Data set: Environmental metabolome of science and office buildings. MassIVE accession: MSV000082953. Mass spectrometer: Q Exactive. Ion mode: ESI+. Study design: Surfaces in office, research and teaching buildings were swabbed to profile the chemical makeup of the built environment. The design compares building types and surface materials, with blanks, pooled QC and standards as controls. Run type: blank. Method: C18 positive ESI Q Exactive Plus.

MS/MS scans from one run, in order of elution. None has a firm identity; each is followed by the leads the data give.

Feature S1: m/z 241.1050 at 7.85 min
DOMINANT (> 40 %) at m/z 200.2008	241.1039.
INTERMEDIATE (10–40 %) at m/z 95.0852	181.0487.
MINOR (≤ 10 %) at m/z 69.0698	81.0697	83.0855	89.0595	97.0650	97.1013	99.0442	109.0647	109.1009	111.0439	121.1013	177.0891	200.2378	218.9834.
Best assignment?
Best ion formula, uncertain: C10H18NaO5+.

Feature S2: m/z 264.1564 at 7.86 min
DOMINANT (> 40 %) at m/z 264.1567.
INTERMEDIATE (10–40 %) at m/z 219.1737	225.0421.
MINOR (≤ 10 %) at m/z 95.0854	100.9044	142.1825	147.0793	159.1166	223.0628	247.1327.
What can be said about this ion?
Likely siloxane background ion.

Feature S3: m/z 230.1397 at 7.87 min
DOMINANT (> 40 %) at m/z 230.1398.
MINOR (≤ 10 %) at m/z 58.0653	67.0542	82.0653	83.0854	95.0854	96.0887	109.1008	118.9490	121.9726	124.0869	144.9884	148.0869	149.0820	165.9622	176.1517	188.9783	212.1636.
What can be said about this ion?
Best ion formula, uncertain: C12H16N5+. This ion alone may not settle the call.

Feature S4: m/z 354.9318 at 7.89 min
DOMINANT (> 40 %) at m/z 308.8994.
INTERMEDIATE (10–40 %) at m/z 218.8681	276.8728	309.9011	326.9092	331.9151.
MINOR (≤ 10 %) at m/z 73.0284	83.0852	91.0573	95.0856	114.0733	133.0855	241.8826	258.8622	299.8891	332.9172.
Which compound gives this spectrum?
Likely inorganic or metal-containing ion.

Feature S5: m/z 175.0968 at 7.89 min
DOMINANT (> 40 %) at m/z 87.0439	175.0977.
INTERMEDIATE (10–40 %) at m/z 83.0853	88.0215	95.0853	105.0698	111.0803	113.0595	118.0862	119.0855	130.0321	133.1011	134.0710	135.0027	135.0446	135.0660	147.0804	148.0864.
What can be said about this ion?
C8H15O4+; most likely C8H14O4 as [M+H]+. No structure assigned.

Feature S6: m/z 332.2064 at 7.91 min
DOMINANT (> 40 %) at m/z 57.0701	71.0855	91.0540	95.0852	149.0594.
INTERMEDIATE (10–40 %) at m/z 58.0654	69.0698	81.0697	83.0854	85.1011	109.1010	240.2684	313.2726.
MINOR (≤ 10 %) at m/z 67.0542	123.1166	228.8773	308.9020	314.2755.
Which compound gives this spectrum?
Best ion formula, uncertain: C16H30NO6+.
Assigned peaks: 57.0701: C4H9+; 67.0542: C5H7+; 69.0698: C5H9+; 71.0855: C5H11+; 81.0697: C6H9+; 83.0854: C6H11+; 85.1011: C6H13+; 91.0540: C7H7+; 95.0852: C7H11+; 109.1010: C8H13+; 123.1166: C9H15+; 149.0594: C9H9O2+

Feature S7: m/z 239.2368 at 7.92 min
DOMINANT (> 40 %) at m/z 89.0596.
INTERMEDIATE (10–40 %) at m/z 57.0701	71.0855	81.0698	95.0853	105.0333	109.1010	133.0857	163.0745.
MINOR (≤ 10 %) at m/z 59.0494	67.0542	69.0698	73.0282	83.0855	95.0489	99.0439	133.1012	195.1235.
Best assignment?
Ion formula C16H31O+; adduct and structure open. Some main peaks are unassigned, so the spectrum may be mixed.

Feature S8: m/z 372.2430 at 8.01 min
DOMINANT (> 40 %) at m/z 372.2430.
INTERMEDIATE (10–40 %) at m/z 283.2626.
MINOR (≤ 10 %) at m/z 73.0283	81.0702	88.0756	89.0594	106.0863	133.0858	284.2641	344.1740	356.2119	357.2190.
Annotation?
Best ion formula, uncertain: C25H30N3+.
